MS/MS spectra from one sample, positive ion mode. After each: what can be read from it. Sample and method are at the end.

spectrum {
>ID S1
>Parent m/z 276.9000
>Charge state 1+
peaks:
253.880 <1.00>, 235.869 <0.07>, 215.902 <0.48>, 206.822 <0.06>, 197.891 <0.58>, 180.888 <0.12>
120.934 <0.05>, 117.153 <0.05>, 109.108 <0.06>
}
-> Likely inorganic or metal-containing ion. tR 0.1 min.

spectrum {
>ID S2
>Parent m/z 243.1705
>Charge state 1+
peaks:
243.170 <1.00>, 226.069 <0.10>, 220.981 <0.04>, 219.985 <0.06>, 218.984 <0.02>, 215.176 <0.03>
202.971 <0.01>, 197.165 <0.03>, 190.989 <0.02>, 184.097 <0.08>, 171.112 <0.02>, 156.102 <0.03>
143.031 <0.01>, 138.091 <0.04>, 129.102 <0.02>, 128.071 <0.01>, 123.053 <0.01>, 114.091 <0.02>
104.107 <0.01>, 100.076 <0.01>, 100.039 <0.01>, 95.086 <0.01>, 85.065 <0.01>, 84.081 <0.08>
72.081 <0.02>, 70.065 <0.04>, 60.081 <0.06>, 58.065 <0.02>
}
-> Ion formula probably C12H23N2O3+. tR 0.3 min.
Peak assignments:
  58.065 C3H8N+
  60.081 C3H10N+
  70.065 C4H8N+
  72.081 C4H10N+
  84.081 C5H10N+
  85.065 C5H9O+
  95.086 C7H11+
  100.039 C4H6NO2+
  100.076 C5H10NO+
  104.107 C5H14NO+
  114.091 C6H12NO+
  128.071 C6H10NO2+
  129.102 C6H13N2O+
  138.091 C8H12NO+
  156.102 C8H14NO2+ loss of C4H9NO
  171.112 C8H15N2O2+ loss of C4H8O
  184.097 C9H14NO3+ loss of C3H9N
  197.165 C11H21N2O+ loss of CH2O2
  215.176 C11H23N2O2+ loss of CO
  243.170 C12H23N2O3+ precursor

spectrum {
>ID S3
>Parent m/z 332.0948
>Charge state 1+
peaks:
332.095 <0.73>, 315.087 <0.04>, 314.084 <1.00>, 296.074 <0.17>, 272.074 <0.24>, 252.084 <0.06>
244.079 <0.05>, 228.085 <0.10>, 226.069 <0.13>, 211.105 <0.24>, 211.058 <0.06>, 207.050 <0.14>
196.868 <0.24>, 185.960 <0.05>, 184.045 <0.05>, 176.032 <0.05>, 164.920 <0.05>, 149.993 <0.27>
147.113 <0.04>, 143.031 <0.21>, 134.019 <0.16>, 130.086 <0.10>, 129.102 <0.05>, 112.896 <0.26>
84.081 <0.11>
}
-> Likely N-acetylneuraminate, CC(=O)NC1C(O)CC(O)(C(=O)O)OC1C(O)C(O)CO or a close isomer (C11H19NO9, [M+Na]+). Class: Organooxygen compounds. tR 0.2 min.
Peak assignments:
  84.081 C5H10N+
  130.086 C6H12NO2+
  143.031 C4H8NaO4+
  184.045 C4H10NO7+
  207.050 C7H11O7+
  211.058 C8H12NaO5+
  226.069 C8H13NNaO5+
  228.085 C8H15NNaO5+
  244.079 C8H15NNaO6+ loss of C3H4O3
  252.084 C10H15NNaO5+ loss of CH4O4
  272.074 C9H15NNaO7+ loss of C2H4O2
  314.084 C11H17NNaO8+ loss of H2O
  332.095 C11H19NNaO9+ precursor
Ranked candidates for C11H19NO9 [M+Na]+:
  N-acetylneuraminate, CC(=O)NC1C(O)CC(O)(C(=O)O)OC1C(O)C(O)CO (34%)
  CC(=O)NC(O)(CC(=O)C(=O)O)CC(O)C(O)C(O)CO (7%)
  CC(=O)N(O)C1C(O)CC(O)(C(=O)O)OC1CC(O)CO (7%)
  CC(=O)NC1CC(O)(C(=O)O)OC(C(O)C(O)CO)C1O (6%)
  CC(=O)NC1C(O)CC(O)(C(=O)O)OC(C(O)CO)C1O (6%)
  something else (40%)

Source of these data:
Sample origin: Homo sapiens
Mass spectrometer: Q Exactive
Preparation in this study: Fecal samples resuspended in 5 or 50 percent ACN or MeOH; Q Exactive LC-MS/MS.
Extract: 50% acetonitrile
Material: feces
Study: Fecal characterization test dataset
